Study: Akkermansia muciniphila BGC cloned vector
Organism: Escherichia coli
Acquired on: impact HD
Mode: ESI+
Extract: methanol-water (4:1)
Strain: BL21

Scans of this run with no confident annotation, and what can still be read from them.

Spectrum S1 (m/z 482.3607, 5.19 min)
	86.0966|155 (C5H12N+)
	104.1074|999 (C5H14NO+)
	105.1112|61
	125.0000|206 (C2H6O4P+)
	167.9811|54
	184.0736|828 (C5H15NO4P+)
	185.0764|46
	339.2902|126 (C21H39O3+)
	340.2884|46
	423.2253|69
	482.3610|459 (C24H53NO6P+ (precursor))
Call: Probably LPC O-16:0, C24H52NO6P, as [M+H]+.

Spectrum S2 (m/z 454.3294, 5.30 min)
	71.0872|119
	75.0455|166
	85.1011|127 (C6H13+)
	97.1040|67
	98.9844|999 (H4O4P+)
	111.1179|62 (C8H15+)
	116.0714|71 (C5H10NO2+)
	116.9946|61
	124.0174|175
	141.1666|55
	142.0273|399 (C2H9NO4P+)
	155.0108|290 (C3H8O5P+)
	155.1805|63 (C11H23+)
	173.0194|275
	313.2735|97 (C19H37O3+)
	313.3103|344 (C20H41O2+)
	314.3155|70
	393.2745|80
	411.2874|463 (C20H44O6P+ loss of C2H5N)
	412.2913|78
Call: A weak lead: LPE O-17:0, C22H48NO6P, [M+H]+.

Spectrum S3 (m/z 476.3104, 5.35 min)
	353.3037|184 (C20H42NaO3+)
	415.2641|99
	416.2658|56
	433.2686|999 (C20H43NaO6P+ loss of C2H5N)
	434.2737|310
	435.2784|54
	476.3082|145 (C22H48NNaO6P+ (precursor))
Call: A weak lead: LPE O-17:0, C22H48NO6P, [M+Na]+.

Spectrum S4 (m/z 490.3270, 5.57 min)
	120.9646|46
	145.9984|65 (C2H6NNaO3P+)
	367.3190|120 (C21H44NaO3+)
	368.3209|45
	429.2726|165
	447.2850|999 (C21H45NaO6P+ loss of C2H5N)
	448.2876|259
	449.2920|42
	490.3299|91 (C23H50NNaO6P+ (precursor))
Call: Probably LPE O-18:0, C23H50NO6P, as [M+Na]+. Another ion of the same compound would help confirm this.

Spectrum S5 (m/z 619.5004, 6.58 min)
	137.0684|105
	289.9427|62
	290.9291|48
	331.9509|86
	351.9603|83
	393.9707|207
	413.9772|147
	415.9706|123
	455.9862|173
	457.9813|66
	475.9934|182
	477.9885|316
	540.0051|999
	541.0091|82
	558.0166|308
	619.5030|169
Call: The ion is C35H68N2NaO5+. Another ion of the same compound would help confirm this. Some main peaks are unassigned, so the spectrum may be mixed.

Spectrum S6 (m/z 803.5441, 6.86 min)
	99.0811|76 (C6H11O+)
	108.0873|46
	115.0768|62
	117.0917|160 (C6H13O2+)
	137.1065|48
	157.1235|65 (C9H17O2+)
	175.1315|139
	233.1778|117
	301.1411|122 (C16H22NaO4+)
	413.2671|999 (C24H38NaO4+)
	414.2696|190
	467.8076|60
	505.3289|51 (C31H46NaO4+)
	512.6656|45
	563.3711|46 (C34H52NaO5+)
	633.5155|55
	663.4362|42
Call: Best ion formula, uncertain: C48H76NaO8+. Likely class: Steroids and steroid derivatives.

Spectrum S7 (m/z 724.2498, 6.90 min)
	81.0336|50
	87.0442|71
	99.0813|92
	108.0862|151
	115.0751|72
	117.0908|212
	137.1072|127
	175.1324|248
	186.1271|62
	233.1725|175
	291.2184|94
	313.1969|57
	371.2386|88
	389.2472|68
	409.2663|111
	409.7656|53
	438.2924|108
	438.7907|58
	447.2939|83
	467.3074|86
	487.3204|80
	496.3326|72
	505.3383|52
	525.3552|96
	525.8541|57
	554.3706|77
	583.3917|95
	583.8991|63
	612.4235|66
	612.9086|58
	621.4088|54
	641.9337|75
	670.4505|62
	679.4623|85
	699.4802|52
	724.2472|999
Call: Small ions: 137.1072 C8H13N2+, 99.0813 C6H11O+, 87.0442 C4H7O2+, 81.0336 C5H5O+. Formula: undetermined. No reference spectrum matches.

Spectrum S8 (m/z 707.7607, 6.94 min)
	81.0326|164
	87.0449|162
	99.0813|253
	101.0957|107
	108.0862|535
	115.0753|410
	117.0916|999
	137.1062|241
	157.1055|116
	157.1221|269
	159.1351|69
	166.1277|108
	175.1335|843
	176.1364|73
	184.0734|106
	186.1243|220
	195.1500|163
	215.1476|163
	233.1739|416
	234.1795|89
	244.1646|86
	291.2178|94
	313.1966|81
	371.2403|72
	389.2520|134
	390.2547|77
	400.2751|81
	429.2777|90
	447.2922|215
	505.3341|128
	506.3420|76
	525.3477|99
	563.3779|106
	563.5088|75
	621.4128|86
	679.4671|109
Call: Small ions: 117.0916 C6H13O2+, 99.0813 C6H11O+, 87.0449 C4H7O2+. Formula: undetermined. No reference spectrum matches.

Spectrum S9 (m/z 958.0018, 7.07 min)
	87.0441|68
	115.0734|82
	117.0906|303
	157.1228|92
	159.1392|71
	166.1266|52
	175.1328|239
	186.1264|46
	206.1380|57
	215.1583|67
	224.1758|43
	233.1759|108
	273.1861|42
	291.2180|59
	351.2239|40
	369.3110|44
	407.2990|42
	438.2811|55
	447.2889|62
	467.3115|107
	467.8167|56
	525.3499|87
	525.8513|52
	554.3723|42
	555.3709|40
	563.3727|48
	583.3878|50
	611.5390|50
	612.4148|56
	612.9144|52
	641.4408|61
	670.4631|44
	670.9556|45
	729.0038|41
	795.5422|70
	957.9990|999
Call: Small ions: 157.1228 C9H17O2+, 87.0441 C4H7O2+. Formula: undetermined. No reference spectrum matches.

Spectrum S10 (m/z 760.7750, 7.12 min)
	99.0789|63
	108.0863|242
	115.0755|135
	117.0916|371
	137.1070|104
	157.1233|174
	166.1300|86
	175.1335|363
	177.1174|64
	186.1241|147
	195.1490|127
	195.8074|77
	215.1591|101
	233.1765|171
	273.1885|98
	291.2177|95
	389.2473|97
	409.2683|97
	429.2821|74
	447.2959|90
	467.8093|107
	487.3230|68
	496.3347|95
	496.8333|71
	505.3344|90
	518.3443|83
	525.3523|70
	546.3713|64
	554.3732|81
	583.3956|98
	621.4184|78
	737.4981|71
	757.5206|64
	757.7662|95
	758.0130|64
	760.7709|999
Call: Small ions: 157.1233 C9H17O2+, 117.0916 C6H13O2+, 115.0755 C6H11O2+. Formula: undetermined. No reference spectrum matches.

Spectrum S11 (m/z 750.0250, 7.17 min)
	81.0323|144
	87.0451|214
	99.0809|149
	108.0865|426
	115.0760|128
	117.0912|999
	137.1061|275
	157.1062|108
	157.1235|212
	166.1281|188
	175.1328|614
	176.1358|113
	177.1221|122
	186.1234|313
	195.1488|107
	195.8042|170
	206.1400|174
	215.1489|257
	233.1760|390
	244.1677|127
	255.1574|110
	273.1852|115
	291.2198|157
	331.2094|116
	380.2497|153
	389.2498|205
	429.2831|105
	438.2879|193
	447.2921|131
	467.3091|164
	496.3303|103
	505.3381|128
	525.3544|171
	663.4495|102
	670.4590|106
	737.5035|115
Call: Small ions: 117.0912 C6H13O2+, 115.0760 C6H11O2+, 99.0809 C6H11O+. Formula: undetermined. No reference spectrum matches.

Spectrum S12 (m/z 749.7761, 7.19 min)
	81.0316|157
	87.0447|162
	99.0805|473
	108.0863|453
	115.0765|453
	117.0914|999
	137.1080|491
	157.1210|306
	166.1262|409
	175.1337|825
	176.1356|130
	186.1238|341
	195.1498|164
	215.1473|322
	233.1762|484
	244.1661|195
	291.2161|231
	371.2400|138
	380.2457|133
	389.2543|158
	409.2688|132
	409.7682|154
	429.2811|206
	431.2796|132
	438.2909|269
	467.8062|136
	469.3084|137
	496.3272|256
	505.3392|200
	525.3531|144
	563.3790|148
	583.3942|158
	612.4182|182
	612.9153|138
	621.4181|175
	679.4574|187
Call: Small ions: 137.1080 C8H13N2+, 117.0914 C6H13O2+, 99.0805 C6H11O+, 87.0447 C4H7O2+. Formula: undetermined. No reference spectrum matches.

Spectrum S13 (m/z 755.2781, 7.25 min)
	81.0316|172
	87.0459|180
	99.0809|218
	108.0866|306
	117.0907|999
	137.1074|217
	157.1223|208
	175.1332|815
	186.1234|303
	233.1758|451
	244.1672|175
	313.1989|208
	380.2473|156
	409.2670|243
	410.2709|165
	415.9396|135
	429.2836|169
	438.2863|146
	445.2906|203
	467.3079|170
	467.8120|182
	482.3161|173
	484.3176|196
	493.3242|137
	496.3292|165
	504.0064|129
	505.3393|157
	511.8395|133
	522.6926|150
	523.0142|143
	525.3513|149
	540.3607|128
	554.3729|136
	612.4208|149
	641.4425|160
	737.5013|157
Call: Small ions: 137.1074 C8H13N2+, 99.0809 C6H11O+. Formula: undetermined. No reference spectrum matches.

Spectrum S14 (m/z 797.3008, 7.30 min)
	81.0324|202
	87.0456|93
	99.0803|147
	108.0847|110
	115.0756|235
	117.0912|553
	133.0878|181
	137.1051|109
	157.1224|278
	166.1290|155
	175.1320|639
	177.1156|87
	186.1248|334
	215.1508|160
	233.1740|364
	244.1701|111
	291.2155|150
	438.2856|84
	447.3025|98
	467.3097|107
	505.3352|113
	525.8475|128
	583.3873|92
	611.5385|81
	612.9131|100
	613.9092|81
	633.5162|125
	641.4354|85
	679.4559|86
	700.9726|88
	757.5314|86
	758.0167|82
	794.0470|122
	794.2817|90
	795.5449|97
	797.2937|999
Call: Small ions: 117.0912 C6H13O2+, 115.0756 C6H11O2+. Formula: undetermined. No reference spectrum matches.

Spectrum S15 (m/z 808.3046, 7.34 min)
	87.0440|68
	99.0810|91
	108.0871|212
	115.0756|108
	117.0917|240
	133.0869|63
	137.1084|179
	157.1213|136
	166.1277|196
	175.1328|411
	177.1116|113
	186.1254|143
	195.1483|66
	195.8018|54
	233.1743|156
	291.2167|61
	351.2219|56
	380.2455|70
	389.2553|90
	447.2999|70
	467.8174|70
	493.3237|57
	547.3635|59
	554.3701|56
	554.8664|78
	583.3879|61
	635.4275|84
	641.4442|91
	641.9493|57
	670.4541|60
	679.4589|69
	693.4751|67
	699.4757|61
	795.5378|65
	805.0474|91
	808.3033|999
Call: Small ions: 137.1084 C8H13N2+, 133.0869 C6H13O3+, 117.0917 C6H13O2+, 115.0756 C6H11O2+, 99.0810 C6H11O+, 87.0440 C4H7O2+. Commonly read as 133.0869 (polyethylene glycol unit), though other structures fit. Formula: undetermined. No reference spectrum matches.

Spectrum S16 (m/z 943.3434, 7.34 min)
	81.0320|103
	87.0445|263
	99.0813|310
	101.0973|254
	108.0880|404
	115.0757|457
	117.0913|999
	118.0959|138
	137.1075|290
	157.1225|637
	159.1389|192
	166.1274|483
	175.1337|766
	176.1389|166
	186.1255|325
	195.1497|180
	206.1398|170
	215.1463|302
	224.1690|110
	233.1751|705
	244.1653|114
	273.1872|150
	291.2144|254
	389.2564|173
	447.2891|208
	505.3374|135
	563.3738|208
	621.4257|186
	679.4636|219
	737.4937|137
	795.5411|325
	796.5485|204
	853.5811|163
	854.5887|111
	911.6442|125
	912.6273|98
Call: Small ions: 159.1389 C9H19O2+, 157.1225 C9H17O2+, 137.1075 C8H13N2+, 117.0913 C6H13O2+, 115.0757 C6H11O2+, 99.0813 C6H11O+, 87.0445 C4H7O2+. Formula: undetermined. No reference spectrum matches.
